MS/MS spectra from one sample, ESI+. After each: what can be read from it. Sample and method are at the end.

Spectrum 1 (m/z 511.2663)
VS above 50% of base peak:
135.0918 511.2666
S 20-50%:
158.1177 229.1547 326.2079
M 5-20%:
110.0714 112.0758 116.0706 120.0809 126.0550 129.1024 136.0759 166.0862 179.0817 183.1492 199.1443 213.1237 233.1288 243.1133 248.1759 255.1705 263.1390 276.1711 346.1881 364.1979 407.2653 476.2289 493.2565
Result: Tentative composition C26H35N6O5+. Confidence 0.58. Retention time: 3.2 min.
Peak formulas, by exact mass: 110.0714 C5H8N3+; 112.0758 C6H10NO+; 116.0706 C5H10NO2+; 126.0550 C6H8NO2+; 135.0918 C8H11N2+; 158.1177 C8H16NO2+; 166.0862 C9H12NO2+; 179.0817 C9H11N2O2+; 183.1492 C10H19N2O+; 199.1443 C10H19N2O2+; 213.1237 C10H17N2O3+; 229.1547 C11H21N2O3+; 233.1288 C13H17N2O2+; 243.1133 C14H15N2O2+; 248.1759 C14H22N3O+; 255.1705 C13H23N2O3+; 263.1390 C14H19N2O3+; 276.1711 C15H22N3O2+; 326.2079 C16H28N3O4+; 346.1881 C17H24N5O3+; 364.1979 C17H26N5O4+; 476.2289 C26H30N5O4+; 493.2565 C26H33N6O4+; 511.2666 precursor

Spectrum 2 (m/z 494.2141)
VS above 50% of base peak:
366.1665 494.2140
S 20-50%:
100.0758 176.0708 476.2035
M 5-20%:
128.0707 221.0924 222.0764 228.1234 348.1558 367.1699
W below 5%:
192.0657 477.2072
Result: Likely formula C23H31N3O9 ([M+H]+, ion C23H32N3O9+). A better scan would help confirm this. Confidence 0.79. Retention time: 4.5 min.
Peak formulas, by exact mass: 100.0758 C5H10NO+; 128.0707 C6H10NO2+; 176.0708 C10H10NO2+; 192.0657 C10H10NO3+; 221.0924 C11H13N2O3+; 222.0764 C11H12NO4+; 228.1234 C11H18NO4+; 348.1558 C17H22N3O5+; 366.1665 C17H24N3O6+; 476.2035 C23H30N3O8+; 494.2140 precursor

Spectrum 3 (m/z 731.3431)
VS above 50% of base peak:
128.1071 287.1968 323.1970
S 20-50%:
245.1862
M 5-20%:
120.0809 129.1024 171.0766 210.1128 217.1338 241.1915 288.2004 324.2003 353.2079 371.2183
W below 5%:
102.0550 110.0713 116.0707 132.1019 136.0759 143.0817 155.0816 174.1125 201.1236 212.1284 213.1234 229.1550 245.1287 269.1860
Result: By mass alone: 171.0766 C7H11N2O3+, 128.1071 C7H14NO+. Candidate ion formulas, none certain: C35H51N6O9S+ (score 0.10, explains 100%). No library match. Retention time: 3.0 min.

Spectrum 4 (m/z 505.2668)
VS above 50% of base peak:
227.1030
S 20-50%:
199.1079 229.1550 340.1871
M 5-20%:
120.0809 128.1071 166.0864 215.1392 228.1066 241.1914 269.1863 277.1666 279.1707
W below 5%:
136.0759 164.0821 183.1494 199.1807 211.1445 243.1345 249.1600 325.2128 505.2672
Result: Likely formula C25H36N4O7 ([M+H]+, ion C25H37N4O7+). A better scan would help confirm this. Confidence 0.83. Retention time: 3.2 min.
Peak formulas, by exact mass: 128.1071 C7H14NO+; 164.0821 C8H10N3O+; 166.0864 C9H12NO2+; 199.1079 C9H15N2O3+; 215.1392 C10H19N2O3+; 227.1030 C10H15N2O4+; 229.1550 C11H21N2O3+; 241.1914 C13H25N2O2+; 243.1345 C11H19N2O4+; 249.1600 C14H21N2O2+; 269.1863 C14H25N2O3+; 277.1666 C14H21N4O2+; 279.1707 C15H23N2O3+; 340.1871 C16H26N3O5+; 505.2672 precursor

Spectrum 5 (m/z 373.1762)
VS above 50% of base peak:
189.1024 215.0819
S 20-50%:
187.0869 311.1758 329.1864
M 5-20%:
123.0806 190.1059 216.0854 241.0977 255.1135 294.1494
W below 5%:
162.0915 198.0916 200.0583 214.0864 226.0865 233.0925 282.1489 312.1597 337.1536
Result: Likely formula C20H24N2O5 ([M+H]+, ion C20H25N2O5+). Confidence 0.86. Retention time: 4.1 min.
Peak formulas, by exact mass: 123.0806 C8H11O+; 187.0869 C11H11N2O+; 189.1024 C11H13N2O+; 215.0819 C12H11N2O2+; 241.0977 C14H13N2O2+; 255.1135 C15H15N2O2+; 294.1494 C19H20NO2+; 311.1758 C19H23N2O2+; 312.1597 C19H22NO3+; 329.1864 C19H25N2O3+

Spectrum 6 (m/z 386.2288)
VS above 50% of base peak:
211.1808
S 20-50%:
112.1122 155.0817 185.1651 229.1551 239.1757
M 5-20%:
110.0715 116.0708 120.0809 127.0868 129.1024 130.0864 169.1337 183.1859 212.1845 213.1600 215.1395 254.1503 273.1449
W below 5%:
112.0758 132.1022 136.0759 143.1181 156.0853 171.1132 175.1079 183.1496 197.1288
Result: Candidate ion formulas, none certain: C18H32N3O6+ (score 0.60, explains 96%). If right, neutral C18H31N3O6, [M+H]+. Assuming C18H32N3O6+: peaks explained: 273.1449 C12H21N2O5+, 254.1503 C12H20N3O3+, 239.1757 C13H23N2O2+, 229.1551 C11H21N2O3+, 215.1395 C10H19N2O3+, 213.1600 C11H21N2O2+, 211.1808 C12H23N2O+, 197.1288 C10H17N2O2+, 185.1651 C10H21N2O+, 183.1859 C11H23N2+, 175.1079 C7H15N2O3+, 171.1132 C8H15N2O2+, 169.1337 C9H17N2O+, 155.0817 C7H11N2O2+, 143.1181 C7H15N2O+, 132.1022 C6H14NO2+, 130.0864 C6H12NO2+, 127.0868 C6H11N2O+, 116.0708 C5H10NO2+, 112.1122 C7H14N+, 112.0758 C6H10NO+, 110.0715 C5H8N3+. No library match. Retention time: 2.2 min.

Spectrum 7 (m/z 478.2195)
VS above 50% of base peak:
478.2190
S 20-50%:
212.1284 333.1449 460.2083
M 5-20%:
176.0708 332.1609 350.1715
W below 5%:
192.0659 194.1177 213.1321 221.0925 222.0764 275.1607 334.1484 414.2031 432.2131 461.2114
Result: Neutral losses: H2O to 460.2083, C6H10O4 to 332.1609. Candidate ion formulas, none certain: C23H32N3O8+ (score 0.55, explains 88%). If right, neutral C23H31N3O8, [M+H]+. Assuming C23H32N3O8+: fragment formulas: 460.2083 C23H30N3O7+, 432.2131 C22H30N3O6+, 350.1715 C17H24N3O5+, 333.1449 C17H21N2O5+, 332.1609 C17H22N3O4+, 275.1607 C12H23N2O5+, 222.0764 C11H12NO4+, 221.0925 C11H13N2O3+, 212.1284 C11H18NO3+, 192.0659 C10H10NO3+, 176.0708 C10H10NO2+. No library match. Retention time: 4.4 min.

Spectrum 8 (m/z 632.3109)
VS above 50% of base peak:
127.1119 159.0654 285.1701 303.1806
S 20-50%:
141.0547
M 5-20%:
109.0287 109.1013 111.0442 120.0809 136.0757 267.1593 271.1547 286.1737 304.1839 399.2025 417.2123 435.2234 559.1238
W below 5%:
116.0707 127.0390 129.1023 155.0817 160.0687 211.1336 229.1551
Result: By mass alone: 159.0654 C7H11O4+, 141.0547 C7H9O3+, 127.1119 C8H15O+, 111.0442 C6H7O2+, 109.1013 C8H13+, 109.0287 C6H5O2+. No confident formula. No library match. Retention time: 3.5 min.

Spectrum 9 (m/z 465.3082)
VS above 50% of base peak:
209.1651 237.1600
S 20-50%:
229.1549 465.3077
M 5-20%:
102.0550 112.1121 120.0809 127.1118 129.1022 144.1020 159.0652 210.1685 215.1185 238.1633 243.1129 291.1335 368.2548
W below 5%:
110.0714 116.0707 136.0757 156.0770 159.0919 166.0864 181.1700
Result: By mass alone: 144.1020 C7H14NO2+, 127.1118 C8H15O+, 112.1121 C7H14N+, 102.0550 C4H8NO2+. Candidate ion formulas, none certain: C24H41N4O5+ (score 0.14, explains 96%). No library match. Retention time: 3.5 min.

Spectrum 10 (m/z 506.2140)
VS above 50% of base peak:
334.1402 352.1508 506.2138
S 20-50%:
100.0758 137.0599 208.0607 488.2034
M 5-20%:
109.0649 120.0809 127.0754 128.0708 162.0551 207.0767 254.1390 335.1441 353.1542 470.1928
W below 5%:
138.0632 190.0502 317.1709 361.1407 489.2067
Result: Likely formula C24H31N3O9 ([M+H]+, ion C24H32N3O9+). Confidence 0.84. Retention time: 4.6 min.
Peak formulas, by exact mass: 100.0758 C5H10NO+; 109.0649 C7H9O+; 127.0754 C7H11O2+; 128.0708 C6H10NO2+; 137.0599 C8H9O2+; 162.0551 C9H8NO2+; 207.0767 C10H11N2O3+; 208.0607 C10H10NO4+; 254.1390 C13H20NO4+; 334.1402 C16H20N3O5+; 352.1508 C16H22N3O6+; 361.1407 C18H21N2O6+; 470.1928 C24H28N3O7+; 488.2034 C24H30N3O8+; 506.2138 precursor
Candidates for C24H31N3O9 [M+H]+, with the chance of each: 0.10 O=C(O)CCCCC=CC(=O)N(O)CCCCC(NC(=O)C1COC(c2ccccc2O)=N1)C(=O)O (in silico); 0.90 other

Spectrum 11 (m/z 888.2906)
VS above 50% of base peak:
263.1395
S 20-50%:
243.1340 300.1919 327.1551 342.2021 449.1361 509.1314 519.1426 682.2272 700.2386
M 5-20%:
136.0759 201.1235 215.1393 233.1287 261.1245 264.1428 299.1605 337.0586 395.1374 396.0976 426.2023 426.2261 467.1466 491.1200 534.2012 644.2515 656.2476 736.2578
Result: No confident formula. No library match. Retention time: 4.0 min.

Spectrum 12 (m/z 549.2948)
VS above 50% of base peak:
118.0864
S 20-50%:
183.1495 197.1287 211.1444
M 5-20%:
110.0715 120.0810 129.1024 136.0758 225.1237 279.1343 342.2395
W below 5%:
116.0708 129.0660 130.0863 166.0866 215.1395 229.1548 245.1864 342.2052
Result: By mass alone: 118.0864 C5H12NO2+, 110.0715 C5H8N3+. No confident formula. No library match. Retention time: 2.7 min.

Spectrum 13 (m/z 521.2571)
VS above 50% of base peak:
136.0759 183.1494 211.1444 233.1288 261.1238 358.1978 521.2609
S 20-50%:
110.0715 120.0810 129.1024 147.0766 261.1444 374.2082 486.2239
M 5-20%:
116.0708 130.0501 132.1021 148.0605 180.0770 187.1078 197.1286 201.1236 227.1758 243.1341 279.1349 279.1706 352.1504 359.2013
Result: By mass alone: 148.0605 C5H10NO4+, 147.0766 C5H11N2O3+, 132.1021 C6H14NO2+, 130.0501 C5H8NO3+, 116.0708 C5H10NO2+, 110.0715 C5H8N3+. Candidate ion formulas, none certain: C20H37N6O10+ (score 0.08, explains 92%). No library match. Retention time: 2.2 min.

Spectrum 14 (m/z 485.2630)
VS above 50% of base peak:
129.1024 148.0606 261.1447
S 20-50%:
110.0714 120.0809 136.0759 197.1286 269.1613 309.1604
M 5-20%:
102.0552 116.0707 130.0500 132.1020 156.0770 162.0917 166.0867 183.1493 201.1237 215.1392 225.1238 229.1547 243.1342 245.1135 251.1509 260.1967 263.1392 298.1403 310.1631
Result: By mass alone: 166.0867 C9H12NO2+, 156.0770 C6H10N3O2+, 148.0606 C5H10NO4+, 132.1020 C6H14NO2+, 130.0500 C5H8NO3+, 116.0707 C5H10NO2+, 110.0714 C5H8N3+, 102.0552 C4H8NO2+. No confident formula. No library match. Retention time: 3.0 min.

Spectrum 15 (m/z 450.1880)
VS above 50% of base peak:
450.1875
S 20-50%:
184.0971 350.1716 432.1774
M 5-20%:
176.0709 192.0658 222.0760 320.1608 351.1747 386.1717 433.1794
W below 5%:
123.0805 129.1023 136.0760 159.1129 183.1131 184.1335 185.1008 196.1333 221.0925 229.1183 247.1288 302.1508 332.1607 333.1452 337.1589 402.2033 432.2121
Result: Neutral losses: H2O to 432.1774, CH2O2 + H2O to 386.1717. Candidate ion formulas, none certain: C21H28N3O8+ (score 0.72, explains 87%). If right, neutral C21H27N3O8, [M+H]+. Assuming C21H28N3O8+: fragment formulas: 432.1774 C21H26N3O7+, 386.1717 C20H24N3O5+, 350.1716 C17H24N3O5+, 333.1452 C17H21N2O5+, 332.1607 C17H22N3O4+, 320.1608 C16H22N3O4+, 302.1508 C16H20N3O3+, 247.1288 C10H19N2O5+, 229.1183 C10H17N2O4+, 222.0760 C11H12NO4+, 221.0925 C11H13N2O3+, 192.0658 C10H10NO3+, 184.1335 C10H18NO2+, 184.0971 C9H14NO3+, 183.1131 C9H15N2O2+, 176.0709 C10H10NO2+, 123.0805 C8H11O+. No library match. Retention time: 4.2 min.

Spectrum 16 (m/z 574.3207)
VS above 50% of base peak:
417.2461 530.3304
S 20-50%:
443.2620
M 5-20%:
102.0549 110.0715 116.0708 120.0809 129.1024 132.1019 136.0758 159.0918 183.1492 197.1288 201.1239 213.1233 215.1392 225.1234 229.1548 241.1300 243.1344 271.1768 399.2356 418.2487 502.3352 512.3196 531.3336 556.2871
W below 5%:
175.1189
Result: Neutral losses: CO2 to 530.3304. By mass alone: 159.0918 C10H11N2+, 132.1019 C6H14NO2+, 116.0708 C5H10NO2+, 110.0715 C5H8N3+, 102.0549 C4H8NO2+. No confident formula. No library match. Retention time: 3.1 min.

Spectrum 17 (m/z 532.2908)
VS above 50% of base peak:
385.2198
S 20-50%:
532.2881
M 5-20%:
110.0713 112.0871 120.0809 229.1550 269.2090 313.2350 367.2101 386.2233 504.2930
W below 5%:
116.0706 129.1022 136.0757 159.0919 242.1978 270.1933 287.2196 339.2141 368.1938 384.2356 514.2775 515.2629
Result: Candidate ion formulas, none certain: C22H39FN7O7+ (score 0.54, explains 100%). If right, neutral C22H38FN7O7, [M+H]+. Assuming C22H39FN7O7+: main product ions: 504.2930 C21H39FN7O6+, 242.1978 C11H24N5O+, 229.1550 C11H21N2O3+, 112.0871 C5H10N3+, 110.0713 C5H8N3+. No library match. Retention time: 3.4 min.

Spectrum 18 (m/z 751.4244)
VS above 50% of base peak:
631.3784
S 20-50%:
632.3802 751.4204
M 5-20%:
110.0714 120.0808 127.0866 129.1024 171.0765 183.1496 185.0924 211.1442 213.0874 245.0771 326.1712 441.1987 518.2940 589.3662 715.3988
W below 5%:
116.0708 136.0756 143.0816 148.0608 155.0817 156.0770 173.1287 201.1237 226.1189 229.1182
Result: By mass alone: 171.0765 C7H11N2O3+, 127.0866 C6H11N2O+, 110.0714 C5H8N3+. No confident formula. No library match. Retention time: 2.4 min.

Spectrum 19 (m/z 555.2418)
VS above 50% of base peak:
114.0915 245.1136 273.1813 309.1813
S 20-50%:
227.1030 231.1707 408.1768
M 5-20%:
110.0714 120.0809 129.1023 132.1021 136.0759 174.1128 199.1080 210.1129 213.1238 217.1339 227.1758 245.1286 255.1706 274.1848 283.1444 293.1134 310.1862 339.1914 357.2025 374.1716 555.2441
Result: By mass alone: 174.1128 C8H16NO3+, 132.1021 C6H14NO2+, 114.0915 C6H12NO+, 110.0714 C5H8N3+. Candidate ion formulas, none certain: C22H39N2O14+ (score 0.10, explains 97%). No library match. Retention time: 2.7 min.

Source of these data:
Organism or sample type: Mycobacterium sp. OK889
Acquired on: Q Exactive
This injection: extract: methanol-water (1:1); medium: R2A; strain: Mycobacterium sp. OK889; method: C18 reverse phase, positive mode, Q Exactive; material: culture supernatant
Data set: Populus trees 153 microbial isolates
